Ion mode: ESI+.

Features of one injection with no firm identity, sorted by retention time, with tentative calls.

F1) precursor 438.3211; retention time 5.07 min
strong (>30%): 355.2635 [C24H35O2+ (loss of CH9NO3)]
medium (5-30%): 337.2522 [C24H33O+] 356.2657 373.2738 [C24H37O3+ (loss of CH7NO2)]
weak (<5%): 81.0698 145.1013 159.1168 199.1483 213.1637 [C16H21+] 227.1790 245.1536 261.1853 319.2421 374.2782
-> Ion formula probably C25H44NO5+.

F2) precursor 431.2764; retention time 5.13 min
strong (>30%): 431.2775 [C24H40NaO5+ (precursor)]
medium (5-30%): 105.0700 [C8H9+]
weak (<5%): 90.9767 121.0648 [C8H9O+] 226.9521 413.2660 [C24H38NaO4+ (loss of H2O)]
-> [M+Na]+ of C24H40O5; a weak lead is cholic acid, CC(CCC(=O)O)C1CCC2C3C(O)CC4CC(O)CCC4(C)C3CC(O)C12C or something close to it. A better scan would help confirm this.
Ranked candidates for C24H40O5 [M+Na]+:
- cholic acid, CC(CCC(=O)O)C1CCC2C3C(O)CC4CC(O)CCC4(C)C3CC(O)C12C: 0.09
- Muricholic acid, CC(CCC(=O)O)C1CCC2C3C(O)C(O)C4CC(O)CCC4(C)C3CCC12C: 0.07
- 6a,12a-Dihydroxylithocholic acid, CC(CCC(=O)O)C1CCC2C3CC(O)C4CC(O)CCC4(C)C3CC(O)C12C: 0.06
- 3alpha,11beta,12beta-Trihydroxy-5beta-cholan-24-oic Acid, CC(CCC(=O)O)C1CCC2C3CCC4CC(O)CCC4(C)C3C(O)C(O)C12C: 0.05
- 1,3,12-Trihydroxycholan-24-oic acid, CC(CCC(=O)O)C1CCC2C3CCC4CC(O)CC(O)C4(C)C3CC(O)C12C: 0.04
- not listed: 0.69

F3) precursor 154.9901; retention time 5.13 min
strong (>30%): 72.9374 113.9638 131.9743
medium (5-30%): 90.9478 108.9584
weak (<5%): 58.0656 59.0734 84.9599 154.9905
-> Reads as inorganic or metal-containing ion.
